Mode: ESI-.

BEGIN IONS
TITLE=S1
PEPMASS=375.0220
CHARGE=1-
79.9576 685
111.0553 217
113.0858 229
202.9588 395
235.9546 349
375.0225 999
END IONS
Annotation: Ion formula probably C17H12ClN2O4S-. It comes off at 12.8 min. Energy setting: 40.
Possible structures for C17H13ClN2O4S [M-H]- (probability): Cc1cc(N=Nc2c(O)ccc3ccccc23)c(S(=O)(=O)O)cc1Cl 38%; other 62%

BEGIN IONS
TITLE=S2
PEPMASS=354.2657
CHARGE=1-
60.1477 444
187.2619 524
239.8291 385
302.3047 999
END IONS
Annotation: Ion formula probably C20H36NO4-. This ion alone may not settle the call. Some main peaks are unassigned, so the spectrum may be mixed. It comes off at 13.7 min. Energy setting: 40.

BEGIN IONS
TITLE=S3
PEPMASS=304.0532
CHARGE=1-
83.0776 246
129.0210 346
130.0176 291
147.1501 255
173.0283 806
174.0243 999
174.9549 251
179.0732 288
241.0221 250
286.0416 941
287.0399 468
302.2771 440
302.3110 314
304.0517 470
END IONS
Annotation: Losses from the precursor: H2O to 286.0416. It comes off at 13.6 min. Energy setting: 40.

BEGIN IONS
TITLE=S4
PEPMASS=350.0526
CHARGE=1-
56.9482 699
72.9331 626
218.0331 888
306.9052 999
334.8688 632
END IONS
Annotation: Reads as inorganic or metal-containing ion. It comes off at 13.2 min. Energy setting: 40.

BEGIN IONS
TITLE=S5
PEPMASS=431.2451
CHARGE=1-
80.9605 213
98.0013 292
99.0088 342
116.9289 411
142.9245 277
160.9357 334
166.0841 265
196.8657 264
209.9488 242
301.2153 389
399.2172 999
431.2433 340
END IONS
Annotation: Ion formula probably C25H35O6-. A better scan would help confirm this. It comes off at 13.2 min. Energy setting: 40.

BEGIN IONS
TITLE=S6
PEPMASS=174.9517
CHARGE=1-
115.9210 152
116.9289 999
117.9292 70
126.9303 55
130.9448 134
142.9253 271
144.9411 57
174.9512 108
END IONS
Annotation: Reads as inorganic or metal-containing ion. It comes off at 13.0 min. Energy setting: 40.

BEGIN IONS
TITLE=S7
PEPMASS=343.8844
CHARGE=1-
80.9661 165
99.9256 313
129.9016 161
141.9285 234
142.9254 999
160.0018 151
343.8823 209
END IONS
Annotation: Reads as inorganic or metal-containing ion. The spectrum may be mixed. It comes off at 12.9 min. Energy setting: 40.

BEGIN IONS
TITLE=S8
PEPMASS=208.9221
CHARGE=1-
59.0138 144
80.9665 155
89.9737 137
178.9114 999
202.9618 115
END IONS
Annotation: Losses from the precursor: CH2O to 178.9114. The spectrum may be mixed. It comes off at 13.4 min. Energy setting: 40.

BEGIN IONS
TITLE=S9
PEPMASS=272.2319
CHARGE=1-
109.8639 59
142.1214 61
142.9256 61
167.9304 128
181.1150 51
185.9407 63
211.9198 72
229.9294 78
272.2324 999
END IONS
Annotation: Composition C16H31O3-; not identified further. What was isolated is the M+1 isotope of that ion. It comes off at 13.2 min. Energy setting: 40.

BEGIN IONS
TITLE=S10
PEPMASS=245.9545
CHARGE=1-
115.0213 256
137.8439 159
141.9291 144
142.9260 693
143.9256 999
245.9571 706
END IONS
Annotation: Reads as inorganic or metal-containing ion. It comes off at 13.4 min. Energy setting: 40.

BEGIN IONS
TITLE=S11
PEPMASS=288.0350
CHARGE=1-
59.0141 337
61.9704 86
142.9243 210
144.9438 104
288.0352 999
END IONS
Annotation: Reads as inorganic or metal-containing ion. It comes off at 13.4 min. Energy setting: 40.

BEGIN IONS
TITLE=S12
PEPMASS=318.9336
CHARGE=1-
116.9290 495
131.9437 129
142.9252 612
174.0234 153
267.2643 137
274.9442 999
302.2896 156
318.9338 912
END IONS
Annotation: Reads as inorganic or metal-containing ion. The spectrum may be mixed. It comes off at 12.8 min. Energy setting: 40.

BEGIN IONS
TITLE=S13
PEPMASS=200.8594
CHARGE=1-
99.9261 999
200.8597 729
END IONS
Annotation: Reads as inorganic or metal-containing ion. A better scan would help confirm this. It comes off at 13.4 min. Energy setting: 40.

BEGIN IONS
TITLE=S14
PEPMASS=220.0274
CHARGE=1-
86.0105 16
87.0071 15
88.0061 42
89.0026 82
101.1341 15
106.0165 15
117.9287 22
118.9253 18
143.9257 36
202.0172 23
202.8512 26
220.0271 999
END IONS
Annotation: Losses from the precursor: H2O to 202.0172. It comes off at 12.7 min. Energy setting: 40.

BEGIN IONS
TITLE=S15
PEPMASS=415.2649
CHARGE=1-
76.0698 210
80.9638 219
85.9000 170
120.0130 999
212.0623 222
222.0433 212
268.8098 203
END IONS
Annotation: Ranked ion formulas (unconfirmed): C21H39N2O4S-, score 0.10. It comes off at 12.8 min. Energy setting: 40.

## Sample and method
Organism: Mus musculus
Acquired on: Thermo Q Exactive HF hybrid Orbitrap
This injection: strain: C57 (wild-type control for Shank3b); material: anterior cingulate cortex; genotype: wild type; treatment: WT; sample source: Anterior Cingulate Cortex
Title: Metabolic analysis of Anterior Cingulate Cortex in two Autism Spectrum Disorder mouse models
